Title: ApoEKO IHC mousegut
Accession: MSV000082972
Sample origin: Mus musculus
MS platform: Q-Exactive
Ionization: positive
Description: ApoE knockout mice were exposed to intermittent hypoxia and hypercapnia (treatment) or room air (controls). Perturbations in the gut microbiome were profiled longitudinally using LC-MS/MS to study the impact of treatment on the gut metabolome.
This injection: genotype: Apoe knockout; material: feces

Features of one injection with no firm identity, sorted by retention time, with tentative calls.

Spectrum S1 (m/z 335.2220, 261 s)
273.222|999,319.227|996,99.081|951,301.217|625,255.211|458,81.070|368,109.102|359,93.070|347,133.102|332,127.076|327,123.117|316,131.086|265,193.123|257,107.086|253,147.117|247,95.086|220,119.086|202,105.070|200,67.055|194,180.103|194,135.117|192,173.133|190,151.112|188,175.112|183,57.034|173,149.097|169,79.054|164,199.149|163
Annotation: C20H31O4+; most likely C20H30O4 as [M+H]+. No structure assigned. This scan alone may not settle the call.
Structure candidates for C20H30O4 [M+H]+, most likely first: C=CC1(C)CC(O)C2(CCC3C(C)(C(=O)O)CCCC3(C)C2=O)C1, p=12%; CC1(C(=O)O)CCCC2(C)C3CCC4CC3(CCC12)CC4C(=O)O, p=5%; CC(C)C1=CC23CCC4C(C)(C(=O)O)CCCC4(C)C2CC1OO3, p=4%; CC1C(=O)C23CCC4C(C)(C(=O)O)CCCC4(C)C2(O)CCC1C3, p=3%; Agathic acid, C=C1CCC2C(C)(C(=O)O)CCCC2(C)C1CCC(C)=CC(=O)O, p=3%; something else, p=73%

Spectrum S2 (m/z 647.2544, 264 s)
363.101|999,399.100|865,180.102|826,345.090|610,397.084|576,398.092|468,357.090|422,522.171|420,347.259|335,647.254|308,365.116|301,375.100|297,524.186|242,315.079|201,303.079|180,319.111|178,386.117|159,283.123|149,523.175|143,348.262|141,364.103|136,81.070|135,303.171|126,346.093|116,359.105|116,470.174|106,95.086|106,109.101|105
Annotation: Low-mass fragments fit 109.101 C8H13+, 95.086 C7H11+, 81.070 C6H9+.

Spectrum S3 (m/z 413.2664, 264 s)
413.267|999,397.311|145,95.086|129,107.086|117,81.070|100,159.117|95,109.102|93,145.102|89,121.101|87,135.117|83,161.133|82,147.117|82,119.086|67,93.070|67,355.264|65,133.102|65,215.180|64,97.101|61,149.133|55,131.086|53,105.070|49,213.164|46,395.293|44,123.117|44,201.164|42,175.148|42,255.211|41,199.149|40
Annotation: Composition C24H38NaO4+; not identified further.

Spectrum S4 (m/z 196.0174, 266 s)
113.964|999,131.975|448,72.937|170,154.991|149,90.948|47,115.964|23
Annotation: Reads as inorganic or metal-containing ion.

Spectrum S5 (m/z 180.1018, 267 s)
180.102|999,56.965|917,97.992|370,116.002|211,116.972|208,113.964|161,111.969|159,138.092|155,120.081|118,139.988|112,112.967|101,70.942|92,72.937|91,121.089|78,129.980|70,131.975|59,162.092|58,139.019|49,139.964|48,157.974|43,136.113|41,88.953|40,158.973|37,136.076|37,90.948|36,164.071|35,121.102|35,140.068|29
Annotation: Best ion formula, uncertain: C10H14NO2+. May be an in-source fragment. Much of the strong signal is not assigned to this ion.

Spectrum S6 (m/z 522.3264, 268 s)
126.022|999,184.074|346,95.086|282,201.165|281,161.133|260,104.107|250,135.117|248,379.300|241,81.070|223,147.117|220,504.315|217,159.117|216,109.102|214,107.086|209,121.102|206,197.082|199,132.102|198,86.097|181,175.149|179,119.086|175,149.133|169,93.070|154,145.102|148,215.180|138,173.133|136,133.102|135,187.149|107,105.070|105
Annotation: Formula candidates: C29H48NO5S+, score 0.69. Low-mass fragments fit 161.133 C12H17+, 135.117 C10H15+, 104.107 C5H14NO+, 95.086 C7H11+, 81.070 C6H9+.

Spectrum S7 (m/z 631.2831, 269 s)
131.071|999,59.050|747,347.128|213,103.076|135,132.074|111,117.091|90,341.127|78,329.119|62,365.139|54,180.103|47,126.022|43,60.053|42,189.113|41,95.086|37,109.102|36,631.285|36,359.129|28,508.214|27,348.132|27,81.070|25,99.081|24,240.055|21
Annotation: Low-mass fragments fit 131.071 C6H11O3+, 117.091 C6H13O2+, 103.076 C5H11O2+, 59.050 C3H7O+.

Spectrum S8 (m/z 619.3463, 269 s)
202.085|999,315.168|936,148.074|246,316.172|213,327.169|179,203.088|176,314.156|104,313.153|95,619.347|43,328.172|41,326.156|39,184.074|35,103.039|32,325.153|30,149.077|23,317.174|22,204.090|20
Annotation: [M+Na]+ of C33H48N4O6, probably Stercobilinogen, CCC1C(=O)NC(Cc2[nH]c(Cc3[nH]c(CC4NC(=O)C(C)C4CC)c(C)c3CCC(=O)O)c(CCC(=O)O)c2C)C1C.
Structure candidates for C33H48N4O6 [M+Na]+, most likely first: Stercobilinogen, CCC1C(=O)NC(Cc2[nH]c(Cc3[nH]c(CC4NC(=O)C(C)C4CC)c(C)c3CCC(=O)O)c(CCC(=O)O)c2C)C1C, p=76%; something else, p=24%

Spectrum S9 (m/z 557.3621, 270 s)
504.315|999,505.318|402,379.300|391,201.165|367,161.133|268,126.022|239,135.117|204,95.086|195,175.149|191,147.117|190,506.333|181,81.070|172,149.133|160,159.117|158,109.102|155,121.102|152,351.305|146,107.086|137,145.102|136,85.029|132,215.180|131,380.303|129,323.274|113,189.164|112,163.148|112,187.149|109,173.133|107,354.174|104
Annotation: C29H53N2O6S+; most likely C29H49NO6S as [M+NH4]+. No structure assigned.

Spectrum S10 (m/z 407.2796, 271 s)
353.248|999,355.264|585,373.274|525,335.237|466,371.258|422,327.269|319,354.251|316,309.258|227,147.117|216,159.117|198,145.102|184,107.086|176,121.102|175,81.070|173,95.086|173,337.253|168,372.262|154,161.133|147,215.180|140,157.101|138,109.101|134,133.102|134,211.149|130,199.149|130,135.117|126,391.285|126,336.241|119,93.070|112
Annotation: C24H39O5+; most likely C24H38O5 as [M+H]+. No structure assigned.
Structure candidates for C24H38O5 [M+H]+, most likely first: 3-Dehydrocholic acid, CC(CCC(=O)O)C1CCC2C3C(O)CC4CC(=O)CCC4(C)C3CC(O)C12C, p=18%; 6alpha,7alpha-Dihydroxy-3-oxo-5beta-cholan-24-oic Acid, CC(CCC(=O)O)C1CCC2C3C(O)C(O)C4CC(=O)CCC4(C)C3CCC12C, p=8%; CC(CCC(=O)O)C1CCC2C3C(O)CC4CC(O)CCC4(C)C3C(=O)CC12C, p=4%; CC(CCC(=O)O)C1CC(=O)C2C3CCC4CC(O)CCC4(C)C3CC(O)C12C, p=3%; something else, p=67%

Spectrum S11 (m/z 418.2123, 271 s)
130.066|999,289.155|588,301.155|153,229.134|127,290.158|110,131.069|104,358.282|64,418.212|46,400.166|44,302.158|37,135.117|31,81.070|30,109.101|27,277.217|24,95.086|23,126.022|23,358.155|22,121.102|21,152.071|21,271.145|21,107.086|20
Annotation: C25H28N3O3+; most likely C25H27N3O3 as [M+H]+. No structure assigned.

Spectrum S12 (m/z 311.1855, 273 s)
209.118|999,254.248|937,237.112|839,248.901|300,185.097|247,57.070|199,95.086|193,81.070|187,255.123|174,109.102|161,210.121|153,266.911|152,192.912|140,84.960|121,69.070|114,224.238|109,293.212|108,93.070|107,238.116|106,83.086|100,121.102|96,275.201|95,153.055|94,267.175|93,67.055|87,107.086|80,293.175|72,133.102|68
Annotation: Best ion formula, uncertain: C17H27O5+.

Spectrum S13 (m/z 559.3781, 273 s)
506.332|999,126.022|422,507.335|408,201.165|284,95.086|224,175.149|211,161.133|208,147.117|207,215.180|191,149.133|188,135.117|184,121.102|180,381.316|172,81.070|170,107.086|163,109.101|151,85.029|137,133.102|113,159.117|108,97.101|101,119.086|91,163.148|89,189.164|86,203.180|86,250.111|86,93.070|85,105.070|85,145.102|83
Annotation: C29H55N2O6S+; most likely C29H51NO6S as [M+NH4]+. No structure assigned.
Structure candidates for C29H51NO6S [M+NH4]+, most likely first: 3alpha,7alpha-dihydroxy-5beta-cholestan-26-oyl taurine, CC(CCCC(C)C1CCC2C3C(O)CC4CC(O)CCC4(C)C3CCC12C)C(=O)NCCS(=O)(=O)O, p=20%; something else, p=80%

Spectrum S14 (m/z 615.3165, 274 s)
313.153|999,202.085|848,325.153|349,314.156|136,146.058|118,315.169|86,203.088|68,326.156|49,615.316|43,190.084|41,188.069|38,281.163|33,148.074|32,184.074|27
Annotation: [M+Na]+ of C33H44N4O6, probably Urobilinogen, CCC1=C(C)C(Cc2[nH]c(Cc3[nH]c(CC4NC(=O)C(C)=C4CC)c(C)c3CCC(=O)O)c(CCC(=O)O)c2C)NC1=O. Likely class: Tetrapyrroles and derivatives.
Structure candidates for C33H44N4O6 [M+Na]+, most likely first: Urobilinogen, CCC1=C(C)C(Cc2[nH]c(Cc3[nH]c(CC4NC(=O)C(C)=C4CC)c(C)c3CCC(=O)O)c(CCC(=O)O)c2C)NC1=O, p=73%; CCC1=C(C)C(Cc2[nH]c(Cc3[nH]c(CC4NC(=O)C(CC)=C4C)c(C)c3CCC(=O)O)c(CCC(=O)O)c2C)NC1=O, p=8%; something else, p=19%

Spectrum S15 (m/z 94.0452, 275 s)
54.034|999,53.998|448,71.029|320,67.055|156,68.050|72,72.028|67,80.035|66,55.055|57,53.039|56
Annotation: No confident match or formula.

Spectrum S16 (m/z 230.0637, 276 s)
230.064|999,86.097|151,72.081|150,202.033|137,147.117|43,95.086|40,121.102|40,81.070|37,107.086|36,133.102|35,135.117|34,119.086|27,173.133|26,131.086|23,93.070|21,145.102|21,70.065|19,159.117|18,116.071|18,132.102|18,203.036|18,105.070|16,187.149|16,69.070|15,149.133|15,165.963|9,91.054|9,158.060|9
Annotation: Composition C13H12NOS+; not identified further. This scan alone may not settle the call.

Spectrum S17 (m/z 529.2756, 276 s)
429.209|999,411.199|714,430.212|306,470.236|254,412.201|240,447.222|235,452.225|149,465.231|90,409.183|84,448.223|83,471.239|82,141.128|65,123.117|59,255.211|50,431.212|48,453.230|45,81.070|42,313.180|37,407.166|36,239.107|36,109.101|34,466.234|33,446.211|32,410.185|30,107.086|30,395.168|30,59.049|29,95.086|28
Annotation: Low-mass fragments fit 141.128 C9H17O+, 123.117 C9H15+.

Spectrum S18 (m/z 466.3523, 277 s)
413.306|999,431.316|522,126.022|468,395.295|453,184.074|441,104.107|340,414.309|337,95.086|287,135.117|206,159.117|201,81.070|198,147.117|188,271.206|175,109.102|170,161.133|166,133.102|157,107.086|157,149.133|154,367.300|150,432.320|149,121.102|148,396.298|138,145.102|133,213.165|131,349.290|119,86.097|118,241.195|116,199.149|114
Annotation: Losses from the precursor: H2O + NH3 to 431.316. Low-mass fragments fit 159.117 C12H15+, 135.117 C10H15+, 104.107 C5H14NO+, 95.086 C7H11+, 81.070 C6H9+.

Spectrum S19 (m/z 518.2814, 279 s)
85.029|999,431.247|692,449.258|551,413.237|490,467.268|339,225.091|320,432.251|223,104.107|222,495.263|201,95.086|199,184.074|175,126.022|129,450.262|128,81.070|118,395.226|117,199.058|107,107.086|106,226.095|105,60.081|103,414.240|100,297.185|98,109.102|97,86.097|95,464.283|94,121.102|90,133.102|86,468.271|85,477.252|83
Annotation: Best ion formula, uncertain: C22H40N5O9+. This spectrum alone may not be enough to confirm it.
